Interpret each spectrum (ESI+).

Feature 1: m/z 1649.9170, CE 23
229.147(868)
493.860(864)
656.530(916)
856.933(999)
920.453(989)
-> Tentative composition C86H137O30+. Some main peaks are unassigned, so the spectrum may be mixed. Retention time: 1.0 min.

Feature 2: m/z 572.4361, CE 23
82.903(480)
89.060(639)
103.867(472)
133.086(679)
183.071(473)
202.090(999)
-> Tentative composition C28H62NO10+. Some main peaks are unassigned, so the spectrum may be mixed. Retention time: 1.1 min.

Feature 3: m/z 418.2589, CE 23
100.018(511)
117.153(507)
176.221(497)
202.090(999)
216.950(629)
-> Tentative composition C24H36NO5+. Some main peaks are unassigned, so the spectrum may be mixed. Retention time: 2.2 min.

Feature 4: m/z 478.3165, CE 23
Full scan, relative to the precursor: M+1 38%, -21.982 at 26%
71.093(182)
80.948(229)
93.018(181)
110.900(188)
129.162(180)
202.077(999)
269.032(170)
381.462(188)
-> Candidate ion formulas, none certain: C27H44NO6+ 0.18. Retention time: 2.6 min.

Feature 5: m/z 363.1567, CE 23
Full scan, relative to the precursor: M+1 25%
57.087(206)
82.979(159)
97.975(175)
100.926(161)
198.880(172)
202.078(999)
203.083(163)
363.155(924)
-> Tentative composition C21H24NaO4+. Another ion of the same compound would help confirm this. Some main peaks are unassigned, so the spectrum may be mixed. Retention time: 3.6 min.

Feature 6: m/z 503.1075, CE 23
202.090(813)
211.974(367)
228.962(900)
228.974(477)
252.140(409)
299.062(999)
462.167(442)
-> Reads as siloxane background ion. This scan alone may not settle the call. Retention time: 3.7 min.

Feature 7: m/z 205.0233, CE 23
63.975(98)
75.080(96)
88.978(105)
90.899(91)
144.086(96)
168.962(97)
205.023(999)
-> Reads as inorganic or metal-containing ion. The spectrum may be mixed. Retention time: 3.8 min.

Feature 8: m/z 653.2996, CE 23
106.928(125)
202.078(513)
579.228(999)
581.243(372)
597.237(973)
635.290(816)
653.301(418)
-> Mass differences fit H2O to 635.290, C4H8 to 597.237. Candidate ion formulas, none certain: C42H41N2O5+ 0.44; C34H45N4O7S+ 0.16. The spectrum may be mixed. Retention time: 3.9 min.

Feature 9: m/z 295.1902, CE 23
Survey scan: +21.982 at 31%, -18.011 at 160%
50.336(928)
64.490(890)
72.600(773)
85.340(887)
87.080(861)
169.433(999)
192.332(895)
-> Tentative composition C17H27O4+. Another ion of the same compound would help confirm this. Some main peaks are unassigned, so the spectrum may be mixed. Retention time: 4.2 min.

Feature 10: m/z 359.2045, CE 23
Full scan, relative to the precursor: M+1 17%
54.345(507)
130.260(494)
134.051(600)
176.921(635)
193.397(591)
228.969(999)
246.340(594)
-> Tentative composition C21H28NO4+. What was isolated is the M+1 isotope of that ion. Retention time: 4.4 min.

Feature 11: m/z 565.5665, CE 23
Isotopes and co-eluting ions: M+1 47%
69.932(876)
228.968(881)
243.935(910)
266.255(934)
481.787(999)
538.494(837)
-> Reads as inorganic or metal-containing ion. Retention time: 5.2 min.

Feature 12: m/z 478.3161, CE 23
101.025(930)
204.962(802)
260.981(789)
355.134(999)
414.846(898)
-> Tentative composition C27H44NO6+. Some main peaks are unassigned, so the spectrum may be mixed. The spectrum may be mixed. Retention time: 5.6 min.

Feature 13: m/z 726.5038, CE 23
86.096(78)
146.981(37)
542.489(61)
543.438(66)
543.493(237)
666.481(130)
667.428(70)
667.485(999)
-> Tentative composition C38H74NNaO8P+. The spectrum may be mixed. Retention time: 6.8 min.

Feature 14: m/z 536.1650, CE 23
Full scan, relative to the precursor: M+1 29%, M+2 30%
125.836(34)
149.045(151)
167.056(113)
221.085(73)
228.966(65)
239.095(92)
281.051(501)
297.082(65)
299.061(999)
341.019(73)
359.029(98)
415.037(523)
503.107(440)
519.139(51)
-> No confident match or formula. Retention time: 7.2 min.

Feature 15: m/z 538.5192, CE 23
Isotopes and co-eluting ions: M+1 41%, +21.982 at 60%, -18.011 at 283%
95.905(109)
167.019(118)
228.968(251)
264.268(999) = C18H34N+
267.751(113)
283.282(120)
284.904(99)
384.764(106)
429.333(112)
451.308(107)
481.767(107)
492.678(120)
520.509(391) = C34H66NO2+ (loss of H2O)
-> Likely the lipid Cer 34:1;O2 (C34H67NO3, [M+H]+). Retention time: 7.4 min.

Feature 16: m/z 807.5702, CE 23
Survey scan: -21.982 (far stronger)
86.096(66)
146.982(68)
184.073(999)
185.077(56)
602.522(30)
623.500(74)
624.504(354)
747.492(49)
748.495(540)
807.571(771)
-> Tentative composition C44H82NNaO8P+. Likely class: Glycerophospholipids. What was isolated is the M+1 isotope of that ion. Retention time: 7.5 min.

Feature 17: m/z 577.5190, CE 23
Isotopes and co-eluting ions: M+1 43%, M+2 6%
69.070(9) = C5H9+
71.085(11) = C5H11+
81.070(23) = C6H9+
83.085(24) = C6H11+
95.085(27) = C7H11+
97.101(18) = C7H13+
109.101(19) = C8H13+
123.117(12) = C9H15+
239.236(36) = C16H31O+
247.243(15) = C18H31+
265.252(34) = C18H33O+
335.084(9)
355.071(17)
577.518(999) = C37H69O4+ precursor
-> Likely formula C37H70O5 ([M+H-H2O]+, ion C37H69O4+). Likely class: Glycerolipids. Retention time: 8.6 min.

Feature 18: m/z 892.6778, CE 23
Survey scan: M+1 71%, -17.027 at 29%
102.128(25)
184.073(999) = C5H15NO4P+
892.680(222) = C52H95NO8P+ precursor
-> Likely the lipid PC 44:5 (C52H94NO8P, [M+H]+). Retention time: 8.8 min.

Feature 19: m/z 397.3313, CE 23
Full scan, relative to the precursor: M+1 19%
57.070(80) = C4H9+
67.054(9) = C5H7+
71.086(28) = C5H11+
81.070(87) = C6H9+
85.101(13) = C6H13+
95.085(29) = C7H11+
99.080(26) = C6H11O+
109.101(18) = C8H13+
127.112(109) = C8H15O+
137.132(11) = C10H17+
155.143(104) = C10H19O+
225.185(9) = C14H25O2+ (loss of C10H20O2)
253.216(7) = C16H29O2+ (loss of C8H16O2)
397.331(999) = C24H45O4+ precursor
-> Ion formula C24H45O4+; adduct and structure open. Retention time: 8.8 min.
Candidates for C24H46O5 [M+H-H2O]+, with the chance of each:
  [2-(hydroxymethyl)-2-(octanoyloxymethyl)butyl] decanoate, CCCCCCCCCC(=O)OCC(CC)(CO)COC(=O)CCCCCCC (0.18)
  something else (0.82)

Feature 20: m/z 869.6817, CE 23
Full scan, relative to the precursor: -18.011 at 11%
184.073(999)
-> Likely the lipid PC 42:3 (C50H94NO8P, [M+H]+). What was isolated is the M+1 isotope of that ion. Retention time: 9.1 min.

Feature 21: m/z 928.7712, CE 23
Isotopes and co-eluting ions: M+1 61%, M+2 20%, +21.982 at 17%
159.329(20)
184.073(999) = C5H15NO4P+
928.771(320) = C54H107NO8P+ precursor
-> Likely formula C54H106NO8P ([M+H]+, ion C54H107NO8P+). This scan alone may not settle the call. Retention time: 10.8 min.

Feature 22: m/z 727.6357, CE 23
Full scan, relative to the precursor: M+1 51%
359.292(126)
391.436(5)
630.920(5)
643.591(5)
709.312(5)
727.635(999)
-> Candidate ion formulas, none certain: C49H84NaO2+ 0.08. Retention time: 12.9 min.

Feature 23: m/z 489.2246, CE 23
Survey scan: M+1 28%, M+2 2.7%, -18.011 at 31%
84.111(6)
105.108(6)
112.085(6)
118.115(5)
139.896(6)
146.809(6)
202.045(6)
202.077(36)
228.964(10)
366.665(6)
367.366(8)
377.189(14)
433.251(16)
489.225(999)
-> No confident match or formula. Retention time: 13.6 min.

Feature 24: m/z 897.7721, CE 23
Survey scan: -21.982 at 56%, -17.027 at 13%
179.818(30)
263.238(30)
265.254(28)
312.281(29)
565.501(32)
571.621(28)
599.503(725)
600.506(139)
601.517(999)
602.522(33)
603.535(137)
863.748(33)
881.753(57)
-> Tentative composition C57H102NO6+. Retention time: 21.5 min.

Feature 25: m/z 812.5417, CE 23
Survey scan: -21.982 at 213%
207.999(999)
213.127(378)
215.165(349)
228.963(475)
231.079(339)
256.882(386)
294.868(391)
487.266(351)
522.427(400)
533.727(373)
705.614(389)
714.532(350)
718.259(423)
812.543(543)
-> Tentative composition C44H79NO10P+. This scan alone may not settle the call. Retention time: 22.5 min.

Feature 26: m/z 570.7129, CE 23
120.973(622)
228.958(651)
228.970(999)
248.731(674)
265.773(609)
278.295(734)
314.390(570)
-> Reads as inorganic or metal-containing ion. Retention time: 23.0 min.

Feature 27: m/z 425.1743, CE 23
128.116(163)
202.078(999) = C16H10+•
203.085(168) = C16H11+
228.962(172)
347.987(165)
356.850(240)
425.175(877) = C28H25O4+ precursor
-> Tentative composition C28H25O4+. The spectrum may be mixed. Retention time: 23.2 min.
Candidates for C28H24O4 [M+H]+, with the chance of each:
  COc1cc(C=CC(=O)C=Cc2cccc(C#Cc3ccccc3)c2)cc(OC)c1OC (0.14)
  something else (0.86)

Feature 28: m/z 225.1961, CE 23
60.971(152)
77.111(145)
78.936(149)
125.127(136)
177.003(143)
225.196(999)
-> Tentative composition C13H25N2O+. The spectrum may be mixed. Retention time: 25.7 min.

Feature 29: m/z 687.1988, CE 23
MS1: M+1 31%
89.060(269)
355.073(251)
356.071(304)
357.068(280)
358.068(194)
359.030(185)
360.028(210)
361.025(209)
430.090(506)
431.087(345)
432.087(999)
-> Candidate ion formulas, none certain: C27H35N4O17+ 0.16. Retention time: 26.9 min.

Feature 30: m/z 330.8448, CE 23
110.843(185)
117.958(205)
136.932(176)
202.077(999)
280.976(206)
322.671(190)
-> Reads as inorganic or metal-containing ion. Retention time: 28.5 min.

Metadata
Species: Homo sapiens
Mass spectrometer: Thermo Orbitrap Exploris 240
Treatment: HCMV infection (TB40/E-GFP)
Material: cultured fibroblast cells
Strain: HFF-hTERT fibroblasts
Time: 72 hours post infection
This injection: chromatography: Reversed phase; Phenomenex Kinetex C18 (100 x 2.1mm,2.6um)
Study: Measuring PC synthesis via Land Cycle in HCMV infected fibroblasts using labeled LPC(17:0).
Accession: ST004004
